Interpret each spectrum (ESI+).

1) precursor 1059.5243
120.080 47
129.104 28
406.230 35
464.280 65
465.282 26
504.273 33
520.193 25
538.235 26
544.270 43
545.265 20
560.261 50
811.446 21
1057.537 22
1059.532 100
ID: Tentative composition C52H89KN2NaO12S2+. Another ion of the same compound would help confirm this. (p = 0.54). Elutes at 394 s.

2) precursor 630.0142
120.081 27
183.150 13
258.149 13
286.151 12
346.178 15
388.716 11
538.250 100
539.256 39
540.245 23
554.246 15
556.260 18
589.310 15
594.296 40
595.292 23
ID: No confident formula. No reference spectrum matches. Elutes at 396 s.

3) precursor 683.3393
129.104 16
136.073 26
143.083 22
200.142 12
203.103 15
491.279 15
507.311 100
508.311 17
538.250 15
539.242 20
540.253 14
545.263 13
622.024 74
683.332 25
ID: Mass differences fit C6H8O6 to 507.311. No confident formula. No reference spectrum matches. Elutes at 398 s.

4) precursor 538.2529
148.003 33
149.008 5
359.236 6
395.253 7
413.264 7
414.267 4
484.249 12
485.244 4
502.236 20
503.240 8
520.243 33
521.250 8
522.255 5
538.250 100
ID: Mass differences fit H2O to 520.243, 2 H2O to 502.236. Ranked ion formulas (unconfirmed): C29H36N3O7+, score 0.24. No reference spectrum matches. Elutes at 398 s.

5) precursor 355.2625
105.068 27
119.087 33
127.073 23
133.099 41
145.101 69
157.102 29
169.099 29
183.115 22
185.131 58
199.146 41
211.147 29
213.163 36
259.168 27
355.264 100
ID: Tentative composition C24H35O2+. (p = 0.88). Elutes at 408 s.
Assigned peaks: 355.264: C24H35O2+ (precursor); 259.168: C17H23O2+ (loss of C7H12); 213.163: C16H21+; 211.147: C16H19+; 199.146: C15H19+; 185.131: C14H17+; 183.115: C14H15+; 169.099: C13H13+; 157.102: C12H13+; 145.101: C11H13+

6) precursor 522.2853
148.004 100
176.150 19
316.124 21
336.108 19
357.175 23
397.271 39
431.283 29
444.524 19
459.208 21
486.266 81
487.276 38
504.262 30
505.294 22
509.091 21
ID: Tentative composition C26H45NNaO6S+. (p = 0.84). Elutes at 418 s.
Assigned peaks: 357.175: C18H29O5S+; 316.124: C14H22NO5S+
Ranked candidates for C26H45NO6S [M+Na]+: Taurodeoxycholic acid, CC(CCC(=O)NCCS(=O)(=O)O)C1CCC2C3CCC4CC(O)CCC4(C)C3CC(O)C12C, p=0.11; Taurochenodeoxycholic acid, CC(CCC(=O)NCCS(=O)(=O)O)C1CCC2C3C(O)CC4CC(O)CCC4(C)C3CCC12C, p=0.03; not listed, p=0.86

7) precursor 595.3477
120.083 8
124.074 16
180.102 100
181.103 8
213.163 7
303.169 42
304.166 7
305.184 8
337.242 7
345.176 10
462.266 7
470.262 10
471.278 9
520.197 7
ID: Tentative composition C33H47N4O6+. Likely class: Tetrapyrroles and derivatives. (p = 0.52). Elutes at 426 s.
Assigned peaks: 470.262: C26H36N3O5+; 462.266: C29H36NO4+; 345.176: C14H25N4O6+; 337.242: C14H33N4O5+; 213.163: C16H21+; 180.102: C10H14NO2+

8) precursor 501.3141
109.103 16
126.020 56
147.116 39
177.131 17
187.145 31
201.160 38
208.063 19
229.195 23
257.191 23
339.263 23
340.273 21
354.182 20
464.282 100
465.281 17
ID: Mass differences fit C6H10O5 to 339.263. Ranked ion formulas (unconfirmed): C29H45N2O3S+, score 0.14. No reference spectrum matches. Elutes at 434 s.

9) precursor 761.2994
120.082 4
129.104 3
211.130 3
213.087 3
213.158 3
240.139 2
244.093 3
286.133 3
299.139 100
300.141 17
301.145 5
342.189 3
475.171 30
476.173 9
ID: Tentatively Bilirubin glucuronide, C=CC1=C(C)C(=Cc2[nH]c(Cc3[nH]c(C=C4NC(=O)C(C)=C4C=C)c(C)c3CCC(=O)O)c(CCC(=O)OC3OC(C(=O)O)C(O)C(O)C3O)c2C)NC1=O or a related isomer (C39H44N4O12, [M+H]+). (p = 0.52). Elutes at 435 s.
Assigned peaks: 299.139: C17H19N2O3+
Ranked candidates for C39H44N4O12 [M+H]+: Bilirubin glucuronide, C=CC1=C(C)C(=Cc2[nH]c(Cc3[nH]c(C=C4NC(=O)C(C)=C4C=C)c(C)c3CCC(=O)O)c(CCC(=O)OC3OC(C(=O)O)C(O)C(O)C3O)c2C)NC1=O, p=0.23; mono(glucosyluronic acid)bilirubin, C=CC1=C(C)C(=Cc2[nH]c(Cc3[nH]c(C=C4NC(=O)C(C)=C4C=C)c(C)c3CCC(=O)OC3OC(C(=O)O)C(O)C(O)C3O)c(CCC(=O)O)c2C)NC1=O, p=0.21; C=CC1=C(C)C(=Cc2[nH]c(Cc3[nH]c(C=C4NC(=O)C(C)=C4C=C)c(C)c3CCC(=O)O)c(CCC(=O)OC3C(O)C(O)OC(C(=O)O)C3O)c2C)NC1=O, p=0.03; C=CC1=C(C)C(=Cc2[nH]c(Cc3[nH]c(C=C4NC(=O)C(C)=C4C=C)c(C)c3CCC(=O)O)c(CCC(=O)OC3C(O)OC(C(=O)O)C(O)C3O)c2C)NC1=O, p=0.03; not listed, p=0.50

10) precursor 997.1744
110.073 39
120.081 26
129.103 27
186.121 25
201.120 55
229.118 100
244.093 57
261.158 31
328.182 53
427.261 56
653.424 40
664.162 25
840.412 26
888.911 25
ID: No confident formula. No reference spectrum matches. Elutes at 439 s.

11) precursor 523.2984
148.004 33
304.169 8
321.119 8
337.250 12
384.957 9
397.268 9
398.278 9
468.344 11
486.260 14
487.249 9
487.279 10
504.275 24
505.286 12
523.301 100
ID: Mass differences fit H2O to 505.286, 2 H2O to 487.279. No confident formula. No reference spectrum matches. Elutes at 442 s.

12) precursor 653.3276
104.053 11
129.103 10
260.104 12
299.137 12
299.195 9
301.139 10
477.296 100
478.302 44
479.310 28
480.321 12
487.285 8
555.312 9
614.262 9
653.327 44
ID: Mass differences fit C6H8O6 to 477.296. No confident formula. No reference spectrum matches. Elutes at 446 s.

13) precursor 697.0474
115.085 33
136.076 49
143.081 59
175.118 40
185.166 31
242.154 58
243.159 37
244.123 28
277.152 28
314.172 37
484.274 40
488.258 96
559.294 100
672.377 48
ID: By mass alone: 115.085 C5H11N2O+. No confident formula. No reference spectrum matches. Elutes at 447 s.

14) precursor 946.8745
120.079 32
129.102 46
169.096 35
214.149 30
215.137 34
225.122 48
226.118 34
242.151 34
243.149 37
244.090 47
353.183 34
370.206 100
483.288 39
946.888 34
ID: Tentative composition C60H116NO6+. This scan alone may not settle the call. Some main peaks are unassigned, so the spectrum may be mixed. Elutes at 460 s.

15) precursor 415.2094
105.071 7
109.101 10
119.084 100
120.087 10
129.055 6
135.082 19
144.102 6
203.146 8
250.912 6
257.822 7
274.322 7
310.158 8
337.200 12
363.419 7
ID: Tentative composition C24H31O6+. (p = 0.77). Elutes at 468 s.
Assigned peaks: 129.055: C6H9O3+; 119.084: C9H11+; 109.101: C8H13+; 105.071: C8H9+

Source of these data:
Organism: Mus musculus
Instrument: maXis
Preparation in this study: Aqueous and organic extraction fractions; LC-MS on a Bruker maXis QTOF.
Extract: aqueous
Dataset: Mouse dataset
